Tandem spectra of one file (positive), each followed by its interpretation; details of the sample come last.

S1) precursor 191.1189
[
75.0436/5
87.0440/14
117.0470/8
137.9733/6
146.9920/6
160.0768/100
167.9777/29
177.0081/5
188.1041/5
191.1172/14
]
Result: Ion formula probably C11H15N2O+. A better scan would help confirm this. Observed at 0.7 min.

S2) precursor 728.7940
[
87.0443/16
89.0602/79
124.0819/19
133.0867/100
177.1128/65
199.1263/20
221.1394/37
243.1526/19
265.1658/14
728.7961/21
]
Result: By mass alone: 89.0602 C4H9O2+, 87.0443 C4H7O2+. Possible markers: 89.0602 (polyethylene glycol unit). No formula scored well. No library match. Observed at 4.0 min.

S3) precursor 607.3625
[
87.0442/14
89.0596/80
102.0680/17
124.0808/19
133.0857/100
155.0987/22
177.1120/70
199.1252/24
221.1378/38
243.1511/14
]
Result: By mass alone: 89.0596 C4H9O2+, 87.0442 C4H7O2+. Possible markers: 89.0596 (polyethylene glycol unit). No formula scored well. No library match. Observed at 3.9 min.

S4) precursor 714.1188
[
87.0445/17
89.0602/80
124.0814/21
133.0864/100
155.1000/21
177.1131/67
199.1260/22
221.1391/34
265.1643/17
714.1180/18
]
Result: By mass alone: 89.0602 C4H9O2+, 87.0445 C4H7O2+. Possible markers: 89.0602 (polyethylene glycol unit). No formula scored well. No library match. Observed at 4.0 min.

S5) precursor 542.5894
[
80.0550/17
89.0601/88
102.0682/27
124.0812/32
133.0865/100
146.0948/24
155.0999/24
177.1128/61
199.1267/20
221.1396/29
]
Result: By mass alone: 89.0601 C4H9O2+. Possible markers: 89.0601 (polyethylene glycol unit). No formula scored well. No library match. Observed at 4.0 min.

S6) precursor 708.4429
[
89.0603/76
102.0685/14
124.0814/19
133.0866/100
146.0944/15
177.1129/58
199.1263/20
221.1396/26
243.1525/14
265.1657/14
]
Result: By mass alone: 89.0603 C4H9O2+. Possible markers: 89.0603 (polyethylene glycol unit). No formula scored well. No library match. Observed at 4.0 min.

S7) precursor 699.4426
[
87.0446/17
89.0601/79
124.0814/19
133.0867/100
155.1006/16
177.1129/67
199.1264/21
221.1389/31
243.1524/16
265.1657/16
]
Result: By mass alone: 89.0601 C4H9O2+, 87.0446 C4H7O2+. Possible markers: 89.0601 (polyethylene glycol unit). No formula scored well. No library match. Observed at 4.0 min.

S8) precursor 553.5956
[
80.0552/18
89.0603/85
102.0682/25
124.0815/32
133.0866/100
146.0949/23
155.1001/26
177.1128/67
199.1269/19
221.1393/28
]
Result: By mass alone: 89.0603 C4H9O2+. Possible markers: 89.0603 (polyethylene glycol unit). No formula scored well. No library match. Observed at 4.1 min.

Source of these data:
Organism or sample type: Homo sapiens
Mass spectrometer: maXis
Study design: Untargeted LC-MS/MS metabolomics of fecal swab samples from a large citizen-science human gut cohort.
Material: feces
Extract: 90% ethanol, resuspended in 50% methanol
Study: AmericanGut3K dataset
